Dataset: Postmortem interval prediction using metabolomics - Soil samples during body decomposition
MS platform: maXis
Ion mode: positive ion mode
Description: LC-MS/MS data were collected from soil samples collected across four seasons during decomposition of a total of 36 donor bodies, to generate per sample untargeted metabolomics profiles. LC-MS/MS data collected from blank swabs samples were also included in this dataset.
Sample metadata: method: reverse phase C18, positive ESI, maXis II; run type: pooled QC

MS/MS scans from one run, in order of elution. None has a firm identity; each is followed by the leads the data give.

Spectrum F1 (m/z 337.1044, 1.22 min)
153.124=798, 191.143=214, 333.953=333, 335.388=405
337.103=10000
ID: Ion formula probably C18H18NaO5+. Another ion of the same compound would help confirm this.

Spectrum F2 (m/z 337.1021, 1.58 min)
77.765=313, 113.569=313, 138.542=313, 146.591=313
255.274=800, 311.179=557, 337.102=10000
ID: Ion formula probably C18H18NaO5+. Another ion of the same compound would help confirm this.

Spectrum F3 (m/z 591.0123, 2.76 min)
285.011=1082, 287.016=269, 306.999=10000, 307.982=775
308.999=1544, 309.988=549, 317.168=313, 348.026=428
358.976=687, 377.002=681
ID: Ion formula probably C20H18Cl2N8NaO4S2+. This scan alone may not settle the call.

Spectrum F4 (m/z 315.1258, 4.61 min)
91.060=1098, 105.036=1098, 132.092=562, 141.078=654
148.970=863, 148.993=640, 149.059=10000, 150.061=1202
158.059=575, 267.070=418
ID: Likely Diethylene glycol dibenzoate, O=C(OCCOCCOC(=O)c1ccccc1)c1ccccc1 (C18H18O5, [M+H]+).
Structure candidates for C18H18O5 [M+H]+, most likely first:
  Diethylene glycol dibenzoate, O=C(OCCOCCOC(=O)c1ccccc1)c1ccccc1 (0.85)
  something else (0.15)
Assigned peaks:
  149.059 C9H9O2+

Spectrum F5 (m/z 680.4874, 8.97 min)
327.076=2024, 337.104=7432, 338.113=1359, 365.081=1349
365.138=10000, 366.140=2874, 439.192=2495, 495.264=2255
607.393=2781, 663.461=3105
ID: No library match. Candidate ion formulas, none certain: C42H66NO6+ (84% of fragment height). Neutral losses: NH3 to 663.461.
